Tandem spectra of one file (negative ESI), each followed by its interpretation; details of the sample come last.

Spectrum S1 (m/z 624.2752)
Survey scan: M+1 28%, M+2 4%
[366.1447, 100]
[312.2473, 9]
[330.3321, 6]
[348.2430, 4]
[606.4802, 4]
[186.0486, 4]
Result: Ranked ion formulas (unconfirmed): C33H42N3O7S- (score 0.15, explains 68%). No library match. RT = 64.1 min Collision energy 35.

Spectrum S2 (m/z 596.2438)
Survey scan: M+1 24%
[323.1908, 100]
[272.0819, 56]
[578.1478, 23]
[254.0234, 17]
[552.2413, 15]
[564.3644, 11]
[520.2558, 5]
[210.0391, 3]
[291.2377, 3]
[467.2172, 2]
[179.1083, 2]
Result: Ranked ion formulas (unconfirmed): C31H38N3O7S- (score 0.10, explains 71%). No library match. RT = 64.2 min Collision energy 35.

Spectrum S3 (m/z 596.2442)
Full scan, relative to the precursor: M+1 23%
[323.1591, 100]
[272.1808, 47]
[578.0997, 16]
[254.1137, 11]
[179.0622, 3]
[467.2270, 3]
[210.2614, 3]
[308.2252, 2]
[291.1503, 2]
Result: Formula: undetermined. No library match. RT = 64.9 min Collision energy 35.

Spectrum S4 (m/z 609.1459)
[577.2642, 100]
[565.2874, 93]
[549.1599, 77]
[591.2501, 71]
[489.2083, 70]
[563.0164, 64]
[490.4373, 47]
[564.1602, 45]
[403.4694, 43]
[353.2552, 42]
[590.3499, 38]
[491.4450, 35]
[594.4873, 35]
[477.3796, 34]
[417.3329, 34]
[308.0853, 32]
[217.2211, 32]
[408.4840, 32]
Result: Ion formula probably C27H29O16-. Much of the strong signal is not assigned to this ion. The spectrum may be mixed. RT = 65.7 min Collision energy 35.

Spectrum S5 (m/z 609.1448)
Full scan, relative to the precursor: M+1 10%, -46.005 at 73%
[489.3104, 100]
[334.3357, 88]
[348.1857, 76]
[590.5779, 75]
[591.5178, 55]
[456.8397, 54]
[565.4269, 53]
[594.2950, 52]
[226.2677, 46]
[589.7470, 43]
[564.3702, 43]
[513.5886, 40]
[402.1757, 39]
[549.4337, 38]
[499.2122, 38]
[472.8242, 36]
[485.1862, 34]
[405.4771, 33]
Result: The ion is C27H29O16-. A better scan would help confirm this. Much of the strong signal is not assigned to this ion. RT = 65.7 min Collision energy 35.

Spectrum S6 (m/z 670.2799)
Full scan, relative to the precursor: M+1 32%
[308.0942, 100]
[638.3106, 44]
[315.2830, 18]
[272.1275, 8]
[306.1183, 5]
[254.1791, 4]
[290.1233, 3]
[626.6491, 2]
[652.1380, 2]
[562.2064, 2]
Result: Formula: undetermined. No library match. RT = 65.9 min Collision energy 35.

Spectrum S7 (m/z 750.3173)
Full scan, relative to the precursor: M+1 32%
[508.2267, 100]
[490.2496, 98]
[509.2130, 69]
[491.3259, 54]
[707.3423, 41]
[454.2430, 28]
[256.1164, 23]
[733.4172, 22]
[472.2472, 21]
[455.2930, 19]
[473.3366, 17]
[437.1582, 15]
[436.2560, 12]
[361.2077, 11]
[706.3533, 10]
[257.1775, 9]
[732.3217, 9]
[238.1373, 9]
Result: Formula: undetermined. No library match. RT = 66.0 min Collision energy 35.

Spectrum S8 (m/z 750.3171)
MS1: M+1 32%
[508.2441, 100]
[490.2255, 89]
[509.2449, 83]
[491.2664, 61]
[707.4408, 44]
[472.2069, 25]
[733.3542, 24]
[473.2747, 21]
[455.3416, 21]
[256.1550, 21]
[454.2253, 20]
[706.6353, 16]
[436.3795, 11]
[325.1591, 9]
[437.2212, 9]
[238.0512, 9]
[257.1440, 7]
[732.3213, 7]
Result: Ranked ion formulas (unconfirmed): C37H54NO11P2- (score 0.28, explains 77%). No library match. RT = 66.1 min Collision energy 35.

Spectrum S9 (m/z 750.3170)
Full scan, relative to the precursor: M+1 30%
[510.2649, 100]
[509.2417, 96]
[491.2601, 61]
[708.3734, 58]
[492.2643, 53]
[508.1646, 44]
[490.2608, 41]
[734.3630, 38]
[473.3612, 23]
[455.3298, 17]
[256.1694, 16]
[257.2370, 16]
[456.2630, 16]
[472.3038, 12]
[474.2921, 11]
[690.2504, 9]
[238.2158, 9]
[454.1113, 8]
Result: Formula: undetermined. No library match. RT = 66.1 min Collision energy 35.

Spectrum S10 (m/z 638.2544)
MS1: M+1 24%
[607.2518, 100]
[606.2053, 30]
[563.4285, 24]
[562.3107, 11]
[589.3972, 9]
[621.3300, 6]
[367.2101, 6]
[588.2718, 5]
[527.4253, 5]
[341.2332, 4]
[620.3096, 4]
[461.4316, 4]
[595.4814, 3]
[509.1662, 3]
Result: Ranked ion formulas (unconfirmed): C34H41FN3O4S2- (score 0.12, explains 56%). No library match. RT = 66.4 min Collision energy 35.

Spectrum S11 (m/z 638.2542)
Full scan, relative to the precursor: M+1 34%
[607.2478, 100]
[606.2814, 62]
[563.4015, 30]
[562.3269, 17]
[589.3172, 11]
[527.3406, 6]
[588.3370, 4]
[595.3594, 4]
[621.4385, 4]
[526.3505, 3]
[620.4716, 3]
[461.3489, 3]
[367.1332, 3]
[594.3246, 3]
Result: Ranked ion formulas (unconfirmed): C39H38F2NO3S- (score 0.12, explains 43%). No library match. RT = 66.5 min Collision energy 35.

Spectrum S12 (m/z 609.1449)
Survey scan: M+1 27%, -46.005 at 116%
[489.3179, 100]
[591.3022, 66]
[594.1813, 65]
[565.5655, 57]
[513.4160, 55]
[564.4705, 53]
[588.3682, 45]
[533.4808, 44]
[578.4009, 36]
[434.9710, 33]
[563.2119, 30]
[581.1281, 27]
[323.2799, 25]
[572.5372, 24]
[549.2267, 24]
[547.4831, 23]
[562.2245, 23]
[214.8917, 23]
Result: Ion formula probably C27H29O16-. Much of the strong signal is not assigned to this ion. RT = 66.7 min Collision energy 35.

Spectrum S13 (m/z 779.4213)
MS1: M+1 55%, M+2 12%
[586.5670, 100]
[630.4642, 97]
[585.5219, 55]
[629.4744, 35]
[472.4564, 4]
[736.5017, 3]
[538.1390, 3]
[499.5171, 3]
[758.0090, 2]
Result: Ion formula probably C41H63O14-. A better scan would help confirm this. Much of the strong signal is not assigned to this ion. RT = 66.7 min Collision energy 35.

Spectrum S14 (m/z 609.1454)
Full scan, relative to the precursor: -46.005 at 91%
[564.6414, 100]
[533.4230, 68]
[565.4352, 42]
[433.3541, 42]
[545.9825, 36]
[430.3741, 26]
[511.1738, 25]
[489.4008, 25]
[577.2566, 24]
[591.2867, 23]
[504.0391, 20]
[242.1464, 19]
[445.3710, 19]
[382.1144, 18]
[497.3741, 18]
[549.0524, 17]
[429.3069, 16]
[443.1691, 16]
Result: Ion formula probably C27H29O16-. Much of the strong signal is not assigned to this ion. RT = 66.7 min Collision energy 35.

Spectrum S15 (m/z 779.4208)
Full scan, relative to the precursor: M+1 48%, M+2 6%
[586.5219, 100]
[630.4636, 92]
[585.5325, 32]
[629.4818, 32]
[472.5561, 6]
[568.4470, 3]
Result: Ion formula probably C41H63O14-. A better scan would help confirm this. Much of the strong signal is not assigned to this ion. RT = 66.8 min Collision energy 35.

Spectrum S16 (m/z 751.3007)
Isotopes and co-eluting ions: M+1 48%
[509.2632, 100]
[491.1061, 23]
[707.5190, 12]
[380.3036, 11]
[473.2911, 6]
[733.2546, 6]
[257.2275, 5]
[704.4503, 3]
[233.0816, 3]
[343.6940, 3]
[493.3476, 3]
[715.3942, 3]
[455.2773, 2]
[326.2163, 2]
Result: Ranked ion formulas (unconfirmed): C44H45F2N2O5S- (score 0.16, explains 74%). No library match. RT = 67.3 min Collision energy 35.

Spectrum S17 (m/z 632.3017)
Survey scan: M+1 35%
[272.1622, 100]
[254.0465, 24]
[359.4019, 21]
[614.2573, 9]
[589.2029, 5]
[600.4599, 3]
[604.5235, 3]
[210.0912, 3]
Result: Ranked ion formulas (unconfirmed): C40H42NO6- (score 0.65, explains 52%). Top candidate: [M-H]- of C40H43NO6. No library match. RT = 67.4 min Collision energy 35.

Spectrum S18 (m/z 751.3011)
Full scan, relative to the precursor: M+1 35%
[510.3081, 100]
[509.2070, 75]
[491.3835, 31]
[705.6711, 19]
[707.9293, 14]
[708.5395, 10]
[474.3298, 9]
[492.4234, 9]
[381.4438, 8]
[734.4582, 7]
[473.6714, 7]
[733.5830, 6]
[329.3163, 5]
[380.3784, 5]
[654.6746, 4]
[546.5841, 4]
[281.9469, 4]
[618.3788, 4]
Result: Ranked ion formulas (unconfirmed): C40H52N2O6PS2- (score 0.13, explains 58%). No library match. RT = 67.4 min Collision energy 35.

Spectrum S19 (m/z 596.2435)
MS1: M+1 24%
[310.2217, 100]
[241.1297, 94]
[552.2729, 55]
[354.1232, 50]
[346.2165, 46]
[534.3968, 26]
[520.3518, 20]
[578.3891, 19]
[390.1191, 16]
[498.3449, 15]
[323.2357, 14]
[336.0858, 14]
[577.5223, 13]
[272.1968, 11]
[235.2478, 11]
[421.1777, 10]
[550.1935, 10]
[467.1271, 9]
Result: Formula: undetermined. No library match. RT = 67.7 min Collision energy 35.

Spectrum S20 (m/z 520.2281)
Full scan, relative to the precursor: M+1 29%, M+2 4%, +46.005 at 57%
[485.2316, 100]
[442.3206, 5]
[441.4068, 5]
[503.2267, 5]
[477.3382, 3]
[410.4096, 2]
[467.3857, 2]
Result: Ranked ion formulas (unconfirmed): C29H34N3O4S- (score 0.09, explains 47%). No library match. RT = 67.7 min Collision energy 35.

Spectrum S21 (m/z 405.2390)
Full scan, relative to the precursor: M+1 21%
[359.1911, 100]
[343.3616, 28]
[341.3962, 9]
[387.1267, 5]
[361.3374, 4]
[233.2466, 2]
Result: Ion formula probably C22H33N2O5-. A better scan would help confirm this. Much of the strong signal is not assigned to this ion. RT = 67.8 min Collision energy 35.

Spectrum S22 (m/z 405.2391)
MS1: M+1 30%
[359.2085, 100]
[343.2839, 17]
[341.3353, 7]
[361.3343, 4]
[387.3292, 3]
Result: Ion formula probably C22H33N2O5-. A better scan would help confirm this. RT = 67.8 min Collision energy 35.

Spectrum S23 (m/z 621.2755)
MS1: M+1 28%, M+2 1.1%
[361.2183, 100] <C25H29O2->
[379.2354, 68] <C18H35O8->
[380.1805, 66]
[362.1447, 48]
[325.1973, 40] <C25H25->
[578.4868, 32]
[326.1894, 24] <C21H26O3-•>
[585.4459, 17]
[604.4589, 17]
[577.5528, 17]
[586.4840, 13]
[233.1014, 11]
[575.5007, 10]
[550.8141, 10]
[456.1825, 9]
[526.2302, 9]
[552.3986, 9]
[603.6402, 8]
Result: Ion formula probably C28H45O15-. Estimated probability 0.54. RT = 67.9 min Collision energy 35.

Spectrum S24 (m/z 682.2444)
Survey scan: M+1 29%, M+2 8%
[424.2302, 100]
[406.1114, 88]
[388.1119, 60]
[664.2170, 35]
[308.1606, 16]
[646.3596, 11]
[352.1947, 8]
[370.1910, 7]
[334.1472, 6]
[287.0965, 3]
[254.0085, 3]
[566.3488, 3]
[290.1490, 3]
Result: Ranked ion formulas (unconfirmed): C34H40N3O10S- (score 0.09, explains 75%). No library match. RT = 67.9 min Collision energy 35.

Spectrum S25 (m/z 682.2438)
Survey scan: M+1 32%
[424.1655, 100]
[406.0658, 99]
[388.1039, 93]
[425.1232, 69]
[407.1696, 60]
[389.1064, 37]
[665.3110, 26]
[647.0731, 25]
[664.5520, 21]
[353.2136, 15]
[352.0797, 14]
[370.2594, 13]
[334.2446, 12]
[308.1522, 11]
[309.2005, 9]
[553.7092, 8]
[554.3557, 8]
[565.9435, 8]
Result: Ranked ion formulas (unconfirmed): C34H40N3O10S- (score 0.08, explains 75%). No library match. RT = 68.1 min Collision energy 35.

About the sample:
Listed for the study as a whole: Petroselinum crispum, blank sample
Mass spectrometer: LTQ-FT (Thermo Fisher Scientific)
Run details: treatment: cultivation shelf grown, 34S labeled; cultivar: Paramount; tissue: root; organism: Petroselinum crispum
Study: LC-MS analysis of parsley
Accession: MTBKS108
